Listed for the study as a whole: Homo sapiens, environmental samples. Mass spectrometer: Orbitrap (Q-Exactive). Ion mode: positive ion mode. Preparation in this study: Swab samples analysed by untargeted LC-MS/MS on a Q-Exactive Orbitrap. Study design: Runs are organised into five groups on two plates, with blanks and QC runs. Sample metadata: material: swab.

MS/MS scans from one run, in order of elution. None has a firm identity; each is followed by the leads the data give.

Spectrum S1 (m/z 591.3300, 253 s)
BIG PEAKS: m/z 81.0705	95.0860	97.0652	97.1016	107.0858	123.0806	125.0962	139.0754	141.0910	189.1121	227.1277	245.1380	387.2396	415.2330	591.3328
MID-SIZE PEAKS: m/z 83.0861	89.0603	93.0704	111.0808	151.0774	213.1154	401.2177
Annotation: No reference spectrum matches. Tentative formulas, best first: C29H52O10P+ (score 0.11, explains 97%). Small ions: 141.0910 C8H13O2+, 111.0808 C7H11O+, 107.0858 C8H11+, 97.1016 C7H13+, 97.0652 C6H9O+, 95.0860 C7H11+, 93.0704 C7H9+, 89.0603 C4H9O2+, 83.0861 C6H11+, 81.0705 C6H9+. Commonly read as 89.0603 (polyethylene glycol unit), though other structures fit.

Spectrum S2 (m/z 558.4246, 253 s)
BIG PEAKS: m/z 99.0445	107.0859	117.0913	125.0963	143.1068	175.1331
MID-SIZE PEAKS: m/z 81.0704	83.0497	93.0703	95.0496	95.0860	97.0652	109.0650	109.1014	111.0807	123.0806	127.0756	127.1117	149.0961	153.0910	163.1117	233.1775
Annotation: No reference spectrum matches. Formula: undetermined. Small ions: 163.1117 C11H15O+, 149.0961 C10H13O+, 143.1068 C8H15O2+, 127.1117 C8H15O+, 127.0756 C7H11O2+, 117.0913 C6H13O2+, 111.0807 C7H11O+, 109.1014 C8H13+, 109.0650 C7H9O+, 107.0859 C8H11+, 99.0445 C5H7O2+, 97.0652 C6H9O+, 95.0860 C7H11+, 95.0496 C6H7O+, 93.0703 C7H9+, 83.0497 C5H7O+, 81.0704 C6H9+.

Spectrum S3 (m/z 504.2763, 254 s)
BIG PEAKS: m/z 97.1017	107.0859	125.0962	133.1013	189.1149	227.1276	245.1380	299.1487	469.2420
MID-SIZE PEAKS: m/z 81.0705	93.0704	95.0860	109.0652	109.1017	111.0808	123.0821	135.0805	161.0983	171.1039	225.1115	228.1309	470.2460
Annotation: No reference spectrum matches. Formula: undetermined. Small ions: 133.1013 C10H13+, 111.0808 C7H11O+, 109.1017 C8H13+, 109.0652 C7H9O+, 107.0859 C8H11+, 97.1017 C7H13+, 95.0860 C7H11+, 93.0704 C7H9+, 81.0705 C6H9+.

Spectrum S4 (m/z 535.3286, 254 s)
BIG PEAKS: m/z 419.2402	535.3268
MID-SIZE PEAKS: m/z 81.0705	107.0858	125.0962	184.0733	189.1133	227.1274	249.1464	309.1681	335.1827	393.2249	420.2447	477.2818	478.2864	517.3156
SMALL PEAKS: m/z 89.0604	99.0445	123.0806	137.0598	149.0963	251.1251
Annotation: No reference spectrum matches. Formula: undetermined. Small ions: 149.0963 C10H13O+, 107.0858 C8H11+, 99.0445 C5H7O2+, 89.0604 C4H9O2+, 81.0705 C6H9+. Commonly read as 89.0604 (polyethylene glycol unit), though other structures fit.

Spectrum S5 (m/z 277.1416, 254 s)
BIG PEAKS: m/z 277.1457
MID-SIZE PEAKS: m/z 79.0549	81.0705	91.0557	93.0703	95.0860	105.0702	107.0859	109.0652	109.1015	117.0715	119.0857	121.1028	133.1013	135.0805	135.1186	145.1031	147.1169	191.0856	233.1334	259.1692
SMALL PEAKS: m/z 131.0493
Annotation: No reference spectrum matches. Formula: undetermined. Small ions: 147.1169 C11H15+, 133.1013 C10H13+, 119.0857 C9H11+, 109.1015 C8H13+, 109.0652 C7H9O+, 107.0859 C8H11+, 105.0702 C8H9+, 95.0860 C7H11+, 93.0703 C7H9+, 81.0705 C6H9+, 79.0549 C6H7+.

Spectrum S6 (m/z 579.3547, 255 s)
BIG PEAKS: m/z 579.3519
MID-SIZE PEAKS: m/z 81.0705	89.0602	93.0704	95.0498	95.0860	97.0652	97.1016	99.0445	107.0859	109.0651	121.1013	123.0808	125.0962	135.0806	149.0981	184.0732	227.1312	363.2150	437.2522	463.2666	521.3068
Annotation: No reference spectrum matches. Formula: undetermined. Small ions: 121.1013 C9H13+, 109.0651 C7H9O+, 107.0859 C8H11+, 99.0445 C5H7O2+, 97.1016 C7H13+, 97.0652 C6H9O+, 95.0860 C7H11+, 95.0498 C6H7O+, 93.0704 C7H9+, 89.0602 C4H9O2+, 81.0705 C6H9+. Commonly read as 89.0602 (polyethylene glycol unit), though other structures fit.

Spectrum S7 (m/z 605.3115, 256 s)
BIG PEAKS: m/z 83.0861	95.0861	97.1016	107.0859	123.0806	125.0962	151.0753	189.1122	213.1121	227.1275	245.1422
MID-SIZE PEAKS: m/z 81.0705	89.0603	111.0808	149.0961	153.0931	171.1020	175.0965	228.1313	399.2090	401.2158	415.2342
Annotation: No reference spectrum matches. Tentative formulas, best first: C24H49N2O15+ (score 0.10, explains 92%). Small ions: 171.1020 C9H15O3+, 149.0961 C10H13O+, 111.0808 C7H11O+, 107.0859 C8H11+, 97.1016 C7H13+, 95.0861 C7H11+, 89.0603 C4H9O2+, 83.0861 C6H11+, 81.0705 C6H9+. Commonly read as 89.0603 (polyethylene glycol unit), though other structures fit.

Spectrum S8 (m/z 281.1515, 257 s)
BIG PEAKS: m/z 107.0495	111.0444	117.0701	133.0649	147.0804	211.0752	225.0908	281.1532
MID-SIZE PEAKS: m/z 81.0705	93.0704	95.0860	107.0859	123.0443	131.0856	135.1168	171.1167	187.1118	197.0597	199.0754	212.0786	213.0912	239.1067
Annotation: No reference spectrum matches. Formula: undetermined. Small ions: 171.1167 C13H15+, 135.1168 C10H15+, 131.0856 C10H11+, 123.0443 C7H7O2+, 117.0701 C9H9+, 111.0444 C6H7O2+, 107.0859 C8H11+, 107.0495 C7H7O+, 95.0860 C7H11+, 93.0704 C7H9+, 81.0705 C6H9+.

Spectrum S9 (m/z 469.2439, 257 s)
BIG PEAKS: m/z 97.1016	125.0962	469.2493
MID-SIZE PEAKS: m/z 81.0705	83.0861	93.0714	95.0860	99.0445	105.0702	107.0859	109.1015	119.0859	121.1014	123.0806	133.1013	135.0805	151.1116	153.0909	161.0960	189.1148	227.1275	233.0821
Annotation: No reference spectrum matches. Tentative formulas, best first: C24H37O9+ (score 0.55, explains 89%); C25H33N4O5+ (score 0.11, explains 95%). If C24H37O9+: fragment formulas: 233.0821 C13H13O4+, 227.1275 C12H19O4+, 161.0960 C11H13O+, 153.0909 C9H13O2+, 151.1116 C10H15O+, 133.1013 C10H13+, 121.1014 C9H13+, 119.0859 C9H11+, 109.1015 C8H13+, 107.0859 C8H11+, 105.0702 C8H9+, 99.0445 C5H7O2+, 97.1016 C7H13+, 95.0860 C7H11+, 83.0861 C6H11+, 81.0705 C6H9+.

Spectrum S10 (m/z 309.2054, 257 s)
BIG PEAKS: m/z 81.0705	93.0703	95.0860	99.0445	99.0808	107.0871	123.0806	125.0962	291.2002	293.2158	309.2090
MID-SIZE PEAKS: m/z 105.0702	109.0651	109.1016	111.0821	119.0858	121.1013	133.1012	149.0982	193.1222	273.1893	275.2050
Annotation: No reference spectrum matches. Formula: undetermined. Small ions: 133.1012 C10H13+, 121.1013 C9H13+, 119.0858 C9H11+, 109.1016 C8H13+, 109.0651 C7H9O+, 105.0702 C8H9+, 99.0808 C6H11O+, 99.0445 C5H7O2+, 95.0860 C7H11+, 93.0703 C7H9+, 81.0705 C6H9+.

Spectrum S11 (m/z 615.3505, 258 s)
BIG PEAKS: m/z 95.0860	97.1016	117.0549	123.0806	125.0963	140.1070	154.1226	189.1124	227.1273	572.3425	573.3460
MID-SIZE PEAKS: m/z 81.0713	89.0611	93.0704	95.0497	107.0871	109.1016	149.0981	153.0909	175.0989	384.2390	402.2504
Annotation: Tentative composition C30H51N2O11+. This ion alone may not settle the call. Estimated probability 0.61.
Assigned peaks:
  93.0704: C7H9+
  95.0497: C6H7O+
  95.0860: C7H11+
  97.1016: C7H13+
  109.1016: C8H13+
  117.0549: C5H9O3+
  140.1070: C8H14NO+
  153.0909: C9H13O2+
  154.1226: C9H16NO+
  175.0989: C11H13NO+•
  189.1124: C9H17O4+
  227.1273: C12H19O4+
  384.2390: C20H34NO6+
  402.2504: C20H36NO7+
  572.3425: C29H50NO10+ (loss of HNCO)

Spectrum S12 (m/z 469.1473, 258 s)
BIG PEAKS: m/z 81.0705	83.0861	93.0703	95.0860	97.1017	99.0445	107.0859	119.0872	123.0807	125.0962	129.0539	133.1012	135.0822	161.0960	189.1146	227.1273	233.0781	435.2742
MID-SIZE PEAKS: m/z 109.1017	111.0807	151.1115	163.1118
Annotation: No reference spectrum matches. Formula: undetermined. Small ions: 163.1118 C11H15O+, 133.1012 C10H13+, 111.0807 C7H11O+, 109.1017 C8H13+, 107.0859 C8H11+, 99.0445 C5H7O2+, 97.1017 C7H13+, 95.0860 C7H11+, 93.0703 C7H9+, 83.0861 C6H11+, 81.0705 C6H9+.

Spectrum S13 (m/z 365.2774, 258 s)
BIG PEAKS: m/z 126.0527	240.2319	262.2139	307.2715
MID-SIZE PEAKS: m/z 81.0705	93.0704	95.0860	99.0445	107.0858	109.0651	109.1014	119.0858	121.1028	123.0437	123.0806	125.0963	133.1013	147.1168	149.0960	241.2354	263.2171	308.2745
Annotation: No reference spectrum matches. Formula: undetermined. Small ions: 149.0960 C10H13O+, 147.1168 C11H15+, 133.1013 C10H13+, 119.0858 C9H11+, 109.1014 C8H13+, 109.0651 C7H9O+, 107.0858 C8H11+, 99.0445 C5H7O2+, 95.0860 C7H11+, 93.0704 C7H9+, 81.0705 C6H9+.

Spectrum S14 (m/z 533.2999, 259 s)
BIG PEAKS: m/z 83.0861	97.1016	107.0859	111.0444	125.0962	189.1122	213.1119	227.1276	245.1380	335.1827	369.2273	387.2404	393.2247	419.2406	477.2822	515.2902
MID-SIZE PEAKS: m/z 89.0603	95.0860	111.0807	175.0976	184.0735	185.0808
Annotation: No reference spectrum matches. Formula: undetermined. Precursor loses H2O to 515.2902. Small ions: 111.0807 C7H11O+, 111.0444 C6H7O2+, 107.0859 C8H11+, 97.1016 C7H13+, 95.0860 C7H11+, 89.0603 C4H9O2+, 83.0861 C6H11+. Commonly read as 89.0603 (polyethylene glycol unit), though other structures fit.

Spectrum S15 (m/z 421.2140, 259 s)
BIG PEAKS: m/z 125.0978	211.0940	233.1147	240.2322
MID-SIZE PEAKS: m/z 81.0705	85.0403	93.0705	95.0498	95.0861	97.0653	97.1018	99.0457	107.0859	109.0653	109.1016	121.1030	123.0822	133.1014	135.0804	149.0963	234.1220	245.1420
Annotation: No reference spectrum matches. Formula: undetermined. Small ions: 149.0963 C10H13O+, 133.1014 C10H13+, 109.1016 C8H13+, 109.0653 C7H9O+, 107.0859 C8H11+, 97.1018 C7H13+, 97.0653 C6H9O+, 95.0861 C7H11+, 95.0498 C6H7O+, 93.0705 C7H9+, 85.0403 C3H5N2O+, 81.0705 C6H9+.
